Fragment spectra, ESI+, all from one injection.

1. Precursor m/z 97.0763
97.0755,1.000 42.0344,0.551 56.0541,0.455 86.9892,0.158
Ion C5H9N2+, likely [M+H]+ of C5H8N2; structure open. It comes off at 7.3 min.

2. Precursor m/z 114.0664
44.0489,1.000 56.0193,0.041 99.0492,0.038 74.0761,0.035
Ion C4H8N3O+, likely [M+H]+ of C4H7N3O; structure open. It comes off at 7.2 min.
Annotated peaks: 44.0489 C2H6N+ loss of C2H2N2O
Possible structures for C4H7N3O [M+H]+ (probability): Creatinine, CN1CC(=O)NC1=N, p=0.48; 5-methyl-2,5-dihydro-1H-1,2,4-triazin-6-one, CC1N=CNNC1=O, p=0.03; other, p=0.49

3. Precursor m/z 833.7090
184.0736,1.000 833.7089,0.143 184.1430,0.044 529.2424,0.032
Likely the lipid SM 42:0;O3 (C47H97N2O7P, [M+H]+). It comes off at 7.2 min.

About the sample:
Preparation in this study: Urine frozen at -80 C; analysed by Q-TOF LC-MS/MS in positive mode; pooled group samples injected at two volumes.
Study design: Urine metabolomics of patients with minimal change disease and focal segmental glomerulosclerosis compared with healthy controls, to understand glomerular disease pathophysiology. These runs are pooled urine samples per group acquired for MS/MS in positive mode.
Method: Q-TOF LC-MS/MS positive mode
Run type: pooled QC
Title: Metabolomics Workbench ST000329 - GNPS - Minimal change disease and focal segmental sclerosis in urine
Keywords: Metabolomics Workbench, ST000329, Metabolomics
